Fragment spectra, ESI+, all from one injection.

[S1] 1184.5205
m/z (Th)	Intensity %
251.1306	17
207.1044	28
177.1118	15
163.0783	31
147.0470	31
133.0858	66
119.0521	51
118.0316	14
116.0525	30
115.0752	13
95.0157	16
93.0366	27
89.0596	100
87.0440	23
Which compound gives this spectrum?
Small ions: 115.0752 C6H11O2+, 89.0596 C4H9O2+, 87.0440 C4H7O2+. Possible markers: 89.0596 (polyethylene glycol unit). No formula scored well. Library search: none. Elutes at 633 s.

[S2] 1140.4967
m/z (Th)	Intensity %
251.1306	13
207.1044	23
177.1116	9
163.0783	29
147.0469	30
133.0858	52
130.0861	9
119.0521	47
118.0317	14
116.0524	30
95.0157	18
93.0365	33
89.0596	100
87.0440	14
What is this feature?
Small ions: 130.0861 C6H12NO2+, 89.0596 C4H9O2+, 87.0440 C4H7O2+. Possible markers: 89.0596 (polyethylene glycol unit). No formula scored well. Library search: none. Elutes at 634 s.

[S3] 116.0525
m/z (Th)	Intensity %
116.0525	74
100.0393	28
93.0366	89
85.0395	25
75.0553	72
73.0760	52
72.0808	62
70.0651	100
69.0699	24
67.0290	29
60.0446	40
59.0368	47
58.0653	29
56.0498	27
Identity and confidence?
Tentative composition C5H10NS+. This spectrum alone may not be enough to confirm it. Much of the strong signal is not assigned to this ion. Elutes at 634 s.

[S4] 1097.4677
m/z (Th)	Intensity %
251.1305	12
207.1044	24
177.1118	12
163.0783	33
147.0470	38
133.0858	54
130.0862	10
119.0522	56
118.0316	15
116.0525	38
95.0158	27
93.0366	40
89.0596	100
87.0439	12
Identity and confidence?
Small ions: 130.0862 C6H12NO2+, 89.0596 C4H9O2+, 87.0439 C4H7O2+. Possible markers: 89.0596 (polyethylene glycol unit). No formula scored well. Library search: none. Elutes at 635 s.

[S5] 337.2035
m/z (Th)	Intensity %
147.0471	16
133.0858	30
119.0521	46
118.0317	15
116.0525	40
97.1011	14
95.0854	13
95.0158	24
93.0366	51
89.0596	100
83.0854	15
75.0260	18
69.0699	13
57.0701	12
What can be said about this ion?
Small ions: 97.1011 C7H13+, 95.0854 C7H11+, 89.0596 C4H9O2+, 83.0854 C6H11+, 69.0699 C5H9+, 57.0701 C4H9+. Possible markers: 89.0596 (polyethylene glycol unit). Formula candidates: C16H33O5S+ 0.09. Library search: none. Elutes at 635 s.

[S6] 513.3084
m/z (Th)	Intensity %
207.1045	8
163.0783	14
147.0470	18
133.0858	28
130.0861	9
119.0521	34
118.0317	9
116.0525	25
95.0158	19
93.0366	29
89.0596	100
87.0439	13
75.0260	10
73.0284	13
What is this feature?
Small ions: 130.0861 C6H12NO2+, 89.0596 C4H9O2+, 87.0439 C4H7O2+, 73.0284 C3H5O2+. Possible markers: 89.0596 (polyethylene glycol unit). Formula candidates: C24H49O9S+ 0.28. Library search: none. Elutes at 637 s.

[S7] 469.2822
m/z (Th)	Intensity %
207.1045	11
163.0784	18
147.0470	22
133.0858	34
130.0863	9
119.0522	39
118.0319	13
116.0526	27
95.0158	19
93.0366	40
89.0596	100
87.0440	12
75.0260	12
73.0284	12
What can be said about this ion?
Small ions: 130.0863 C6H12NO2+, 89.0596 C4H9O2+, 87.0440 C4H7O2+, 73.0284 C3H5O2+. Possible markers: 89.0596 (polyethylene glycol unit). Formula candidates: C22H45O8S+ 0.10. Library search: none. Elutes at 638 s.

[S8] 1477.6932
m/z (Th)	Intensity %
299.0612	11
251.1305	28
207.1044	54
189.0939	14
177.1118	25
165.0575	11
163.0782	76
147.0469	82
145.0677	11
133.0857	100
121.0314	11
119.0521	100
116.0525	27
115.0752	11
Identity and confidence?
Small ions: 115.0752 C6H11O2+. No formula scored well. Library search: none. Elutes at 639 s.

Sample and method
Source given for the study: built environment
Instrument: Q Exactive
Sample: setting: research building; extract: 50% ethanol; surface location: building_door_handle; material: metal surface swab; method: C18 positive ESI Q Exactive Plus
Title: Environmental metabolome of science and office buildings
Tags: built environment
Accession: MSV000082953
